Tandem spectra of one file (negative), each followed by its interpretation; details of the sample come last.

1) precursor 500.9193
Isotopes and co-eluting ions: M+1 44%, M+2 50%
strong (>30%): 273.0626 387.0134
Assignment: Reads as inorganic or metal-containing ion. This scan alone may not settle the call. tR 9.7 min. Collision energy 35.

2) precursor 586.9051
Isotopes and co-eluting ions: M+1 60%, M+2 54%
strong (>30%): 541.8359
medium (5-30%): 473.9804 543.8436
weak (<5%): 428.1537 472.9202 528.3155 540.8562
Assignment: Reads as inorganic or metal-containing ion. tR 9.5 min. Collision energy 35.

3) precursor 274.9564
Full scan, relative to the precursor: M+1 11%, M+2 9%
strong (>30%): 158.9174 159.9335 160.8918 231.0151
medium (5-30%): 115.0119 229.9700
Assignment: Reads as inorganic or metal-containing ion. tR 9.4 min. Collision energy 35.

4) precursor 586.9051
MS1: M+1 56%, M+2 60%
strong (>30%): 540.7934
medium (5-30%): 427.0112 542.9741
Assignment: Reads as inorganic or metal-containing ion. tR 9.5 min. Collision energy 35.

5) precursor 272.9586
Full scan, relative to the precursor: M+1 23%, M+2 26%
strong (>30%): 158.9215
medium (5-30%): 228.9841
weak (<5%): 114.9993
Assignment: Reads as inorganic or metal-containing ion. tR 9.3 min. Collision energy 35.

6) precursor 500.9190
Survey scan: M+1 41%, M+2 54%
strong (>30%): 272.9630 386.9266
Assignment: Reads as inorganic or metal-containing ion. This scan alone may not settle the call. tR 9.3 min. Collision energy 35.

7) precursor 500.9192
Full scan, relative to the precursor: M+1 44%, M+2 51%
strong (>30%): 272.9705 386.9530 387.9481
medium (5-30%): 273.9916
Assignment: Reads as inorganic or metal-containing ion. This scan alone may not settle the call. tR 9.4 min. Collision energy 35.

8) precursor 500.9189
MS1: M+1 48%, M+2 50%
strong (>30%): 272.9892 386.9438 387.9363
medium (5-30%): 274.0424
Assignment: Reads as inorganic or metal-containing ion. tR 9.3 min. Collision energy 35.

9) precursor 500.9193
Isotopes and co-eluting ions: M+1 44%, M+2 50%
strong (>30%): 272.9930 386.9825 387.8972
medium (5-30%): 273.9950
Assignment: Reads as inorganic or metal-containing ion. This scan alone may not settle the call. tR 9.7 min. Collision energy 35.

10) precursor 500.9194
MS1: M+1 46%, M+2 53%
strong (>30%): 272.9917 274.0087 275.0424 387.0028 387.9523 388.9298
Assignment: Reads as inorganic or metal-containing ion. This scan alone may not settle the call. tR 9.8 min. Collision energy 35.

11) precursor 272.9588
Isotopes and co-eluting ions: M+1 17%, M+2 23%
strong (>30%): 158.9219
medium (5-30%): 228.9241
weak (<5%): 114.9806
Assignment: Reads as inorganic or metal-containing ion. This scan alone may not settle the call. tR 9.7 min. Collision energy 35.

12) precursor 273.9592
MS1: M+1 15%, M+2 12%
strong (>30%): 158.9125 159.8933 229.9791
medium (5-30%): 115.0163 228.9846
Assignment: Reads as inorganic or metal-containing ion. tR 9.4 min. Collision energy 35.

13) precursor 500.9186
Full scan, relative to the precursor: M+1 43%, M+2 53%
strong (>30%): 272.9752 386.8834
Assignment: Reads as inorganic or metal-containing ion. tR 9.3 min. Collision energy 35.

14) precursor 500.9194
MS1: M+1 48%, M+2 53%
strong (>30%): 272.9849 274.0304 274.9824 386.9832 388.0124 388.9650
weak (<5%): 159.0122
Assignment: Reads as inorganic or metal-containing ion. tR 9.7 min. Collision energy 35.

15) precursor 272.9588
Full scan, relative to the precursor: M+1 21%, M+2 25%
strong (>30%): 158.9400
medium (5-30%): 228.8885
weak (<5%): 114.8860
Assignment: Reads as inorganic or metal-containing ion. This scan alone may not settle the call. tR 9.6 min. Collision energy 35.

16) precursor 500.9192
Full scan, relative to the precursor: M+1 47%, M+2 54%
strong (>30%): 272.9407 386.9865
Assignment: Reads as inorganic or metal-containing ion. This scan alone may not settle the call. tR 9.7 min. Collision energy 35.

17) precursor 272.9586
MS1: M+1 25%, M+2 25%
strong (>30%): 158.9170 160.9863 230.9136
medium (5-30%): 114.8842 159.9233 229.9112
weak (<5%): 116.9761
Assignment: Reads as inorganic or metal-containing ion. tR 9.3 min. Collision energy 35.

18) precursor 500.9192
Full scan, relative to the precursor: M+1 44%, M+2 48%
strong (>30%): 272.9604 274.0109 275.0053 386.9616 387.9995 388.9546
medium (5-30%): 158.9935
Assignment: Reads as inorganic or metal-containing ion. This scan alone may not settle the call. tR 9.4 min. Collision energy 35.

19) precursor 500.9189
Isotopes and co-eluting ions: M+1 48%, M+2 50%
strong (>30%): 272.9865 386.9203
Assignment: Reads as inorganic or metal-containing ion. tR 9.3 min. Collision energy 35.

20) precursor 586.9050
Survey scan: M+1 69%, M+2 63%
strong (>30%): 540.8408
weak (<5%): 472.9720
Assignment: Reads as inorganic or metal-containing ion. tR 9.4 min. Collision energy 35.

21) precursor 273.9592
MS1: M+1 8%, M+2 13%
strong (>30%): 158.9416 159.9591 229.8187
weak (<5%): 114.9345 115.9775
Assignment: Reads as inorganic or metal-containing ion. tR 9.4 min. Collision energy 35.

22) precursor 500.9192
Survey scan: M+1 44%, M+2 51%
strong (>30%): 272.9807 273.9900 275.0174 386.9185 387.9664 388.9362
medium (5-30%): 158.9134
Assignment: Reads as inorganic or metal-containing ion. tR 9.4 min. Collision energy 35.

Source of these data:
Listed for the study as a whole: Petroselinum crispum, blank sample
MS platform: LTQ-FT (Thermo Fisher Scientific)
Sample metadata: cultivar: Paramount; organism: Petroselinum crispum; tissue: root; treatment: cultivation shelf grown, 15N labeled
Dataset: LC-MS analysis of parsley
